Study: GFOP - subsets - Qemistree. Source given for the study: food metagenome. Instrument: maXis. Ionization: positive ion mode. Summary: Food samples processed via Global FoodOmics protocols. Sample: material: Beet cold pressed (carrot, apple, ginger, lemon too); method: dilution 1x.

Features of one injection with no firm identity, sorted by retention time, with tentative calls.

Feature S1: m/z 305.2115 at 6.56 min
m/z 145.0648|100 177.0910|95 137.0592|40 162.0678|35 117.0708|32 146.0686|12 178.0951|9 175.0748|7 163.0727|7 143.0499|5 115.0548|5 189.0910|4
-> [M+H-H2O]+ of C19H30O4, probably 8-Gingerol, CCCCCCCC(O)CC(=O)CCc1ccc(O)c(OC)c1. Confidence 0.73.
Candidates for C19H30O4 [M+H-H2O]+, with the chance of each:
8-Gingerol, CCCCCCCC(O)CC(=O)CCc1ccc(O)c(OC)c1 0.73
none of these 0.27
Peak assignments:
115.0548 = C9H7+
117.0708 = C9H9+
137.0592 = C8H9O2+ from *Cc1ccc(O)c(OC)c1
143.0499 = C10H7O+
145.0648 = C10H9O+
162.0678 = C10H10O2+•
175.0748 = C11H11O2+
177.0910 = C11H13O2+
189.0910 = C12H13O2+

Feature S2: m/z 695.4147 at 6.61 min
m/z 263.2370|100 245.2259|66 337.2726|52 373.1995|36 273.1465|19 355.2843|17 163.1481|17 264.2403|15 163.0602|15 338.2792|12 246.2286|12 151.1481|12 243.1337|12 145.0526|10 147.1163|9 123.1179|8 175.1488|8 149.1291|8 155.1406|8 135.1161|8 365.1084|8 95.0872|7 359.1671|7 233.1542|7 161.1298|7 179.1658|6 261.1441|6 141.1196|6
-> By mass alone: 163.1481 C12H19+, 163.0602 C6H11O5+, 151.1481 C11H19+, 149.1291 C6H17N2O2+. Formula: undetermined. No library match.

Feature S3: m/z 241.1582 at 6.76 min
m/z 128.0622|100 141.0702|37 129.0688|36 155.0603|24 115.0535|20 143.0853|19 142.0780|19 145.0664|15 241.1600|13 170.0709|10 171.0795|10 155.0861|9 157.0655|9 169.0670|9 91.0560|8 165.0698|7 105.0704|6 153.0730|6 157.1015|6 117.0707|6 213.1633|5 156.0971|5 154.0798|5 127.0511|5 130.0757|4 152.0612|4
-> By mass alone: 170.0709 C10H8N3+, 157.1015 C12H13+, 155.0861 C12H11+, 143.0853 C11H11+, 141.0702 C11H9+, 105.0704 C8H9+. Formula: undetermined. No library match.

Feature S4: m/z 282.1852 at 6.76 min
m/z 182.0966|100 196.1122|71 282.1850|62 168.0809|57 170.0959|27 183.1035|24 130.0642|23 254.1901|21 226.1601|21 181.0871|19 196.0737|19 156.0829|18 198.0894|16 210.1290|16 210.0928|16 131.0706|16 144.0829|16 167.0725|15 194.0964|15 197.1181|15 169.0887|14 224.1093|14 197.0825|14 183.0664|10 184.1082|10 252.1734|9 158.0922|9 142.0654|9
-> Ion C19H24NO+, likely [M+H]+ of C19H23NO; structure open. Confidence 0.85.
Peak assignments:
142.0654 = C10H8N+
167.0725 = C12H9N+•
168.0809 = C12H10N+
169.0887 = C12H11N+•
170.0959 = C12H12N+
182.0966 = C13H12N+
183.1035 = C13H13N+•
194.0964 = C14H12N+ (C5H12O lost)
196.1122 = C14H14N+ (C5H10O lost)
226.1601 = C16H20N+ (C3H4O lost)
254.1901 = C18H24N+ (CO lost)
282.1850 = C19H24NO+ precursor

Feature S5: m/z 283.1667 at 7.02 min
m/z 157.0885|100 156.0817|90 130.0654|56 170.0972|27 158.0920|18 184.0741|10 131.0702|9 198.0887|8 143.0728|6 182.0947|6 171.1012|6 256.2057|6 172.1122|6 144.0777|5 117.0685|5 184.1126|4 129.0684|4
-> Formula: undetermined. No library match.

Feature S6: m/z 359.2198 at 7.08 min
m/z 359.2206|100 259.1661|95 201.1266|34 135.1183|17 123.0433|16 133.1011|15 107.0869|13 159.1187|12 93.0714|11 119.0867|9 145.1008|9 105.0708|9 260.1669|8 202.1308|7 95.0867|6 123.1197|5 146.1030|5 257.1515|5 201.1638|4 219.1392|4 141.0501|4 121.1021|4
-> By mass alone: 145.1008 C11H13+, 133.1011 C10H13+. Formula: undetermined. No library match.

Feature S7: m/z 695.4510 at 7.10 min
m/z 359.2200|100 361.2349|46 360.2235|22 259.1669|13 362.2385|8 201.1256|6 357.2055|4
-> Ion formula probably C40H64NaO8+. Confidence 0.81.
Peak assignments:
201.1256 = C12H18NaO+
259.1669 = C15H24NaO2+
357.2055 = C22H29O4+
359.2200 = C20H32NaO4+
361.2349 = C20H34NaO4+

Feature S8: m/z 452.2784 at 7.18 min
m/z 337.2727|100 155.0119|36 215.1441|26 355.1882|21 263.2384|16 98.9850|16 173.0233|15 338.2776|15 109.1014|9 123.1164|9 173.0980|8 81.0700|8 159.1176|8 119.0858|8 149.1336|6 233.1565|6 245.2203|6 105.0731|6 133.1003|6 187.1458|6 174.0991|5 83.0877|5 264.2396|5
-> Ion formula probably C21H43NO7P+.

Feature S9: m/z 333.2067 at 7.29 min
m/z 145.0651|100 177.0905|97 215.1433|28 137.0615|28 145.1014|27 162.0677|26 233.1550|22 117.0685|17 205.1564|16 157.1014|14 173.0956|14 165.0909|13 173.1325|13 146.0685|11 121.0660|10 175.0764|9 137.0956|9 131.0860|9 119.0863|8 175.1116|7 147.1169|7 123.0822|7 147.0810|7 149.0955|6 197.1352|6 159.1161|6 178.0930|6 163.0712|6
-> Ion C20H29O4+, likely [M+H]+ of C20H28O4; structure open. Confidence 0.82.
Peak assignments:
119.0863 = C9H11+
131.0860 = C10H11+
137.0956 = C9H13O+
145.0651 = C10H9O+
145.1014 = C11H13+
147.0810 = C10H11O+
147.1169 = C11H15+
149.0955 = C10H13O+
157.1014 = C12H13+
159.1161 = C12H15+
162.0677 = C10H10O2+•
165.0909 = C10H13O2+
173.0956 = C12H13O+
173.1325 = C13H17+
175.0764 = C11H11O2+
175.1116 = C12H15O+
177.0905 = C11H13O2+
215.1433 = C15H19O+

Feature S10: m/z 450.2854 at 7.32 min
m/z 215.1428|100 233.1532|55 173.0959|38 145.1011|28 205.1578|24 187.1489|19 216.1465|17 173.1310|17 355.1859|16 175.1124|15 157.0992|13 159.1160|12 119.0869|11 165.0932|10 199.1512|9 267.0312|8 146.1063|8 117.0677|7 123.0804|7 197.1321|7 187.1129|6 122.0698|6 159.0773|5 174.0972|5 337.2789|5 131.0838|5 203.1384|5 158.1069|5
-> Ion C25H40NO6+, likely [M+NH4]+ of C25H36O6; structure open. Class: Prenol lipids. Confidence 0.81.
Peak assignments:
123.0804 = C8H11O+
145.1011 = C11H13+
173.0959 = C12H13O+
175.1124 = C12H15O+
187.1129 = C13H15O+
187.1489 = C14H19+
197.1321 = C15H17+
215.1428 = C15H19O+
233.1532 = C15H21O2+

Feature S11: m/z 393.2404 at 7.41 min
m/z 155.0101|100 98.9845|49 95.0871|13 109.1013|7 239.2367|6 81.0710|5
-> Composition C19H38O6P+; not identified further. Class: Glycerophospholipids. Confidence 0.99.
Peak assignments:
81.0710 = C6H9+
98.9845 = H4O4P+
109.1013 = C8H13+
155.0101 = C3H8O5P+
239.2367 = C16H31O+

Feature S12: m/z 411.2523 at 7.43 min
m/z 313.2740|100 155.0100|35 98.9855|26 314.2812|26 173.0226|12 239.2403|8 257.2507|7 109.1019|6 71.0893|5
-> Likely the lipid LPA 16:0 (C19H39O7P, [M+H]+). Confidence 0.78.
Peak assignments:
109.1019 = C8H13+
155.0100 = C3H8O5P+
313.2740 = C19H37O3+ (H3PO4 lost)

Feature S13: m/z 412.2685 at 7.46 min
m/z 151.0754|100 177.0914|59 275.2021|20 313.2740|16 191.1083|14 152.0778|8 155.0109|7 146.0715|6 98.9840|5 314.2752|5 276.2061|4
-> [M+NH4]+ of C22H34O6; probably CCCCCC(CC(CCc1ccc(OC)c(OC)c1)OC(C)=O)OC(C)=O or a near isomer. Confidence 0.75.
Candidates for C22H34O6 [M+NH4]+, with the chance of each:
CCCCCC(CC(CCc1ccc(OC)c(OC)c1)OC(C)=O)OC(C)=O 0.75
none of these 0.25
Peak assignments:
151.0754 = C9H11O2+
177.0914 = C11H13O2+
313.2740 = C19H37O3+ (C3HNO3 lost)

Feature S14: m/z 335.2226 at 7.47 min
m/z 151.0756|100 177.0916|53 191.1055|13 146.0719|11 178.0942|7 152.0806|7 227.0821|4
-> By mass alone: 151.0756 C9H11O2+. Formula candidates: C20H31O4+ 0.48. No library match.

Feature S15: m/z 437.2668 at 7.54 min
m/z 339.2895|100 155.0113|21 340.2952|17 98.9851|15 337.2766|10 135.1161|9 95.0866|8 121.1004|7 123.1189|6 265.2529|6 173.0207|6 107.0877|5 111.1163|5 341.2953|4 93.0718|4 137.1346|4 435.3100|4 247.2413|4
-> Precursor loses H3PO4 to 339.2895. Formula: undetermined. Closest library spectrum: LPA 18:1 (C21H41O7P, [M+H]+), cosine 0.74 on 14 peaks; too weak to name it.
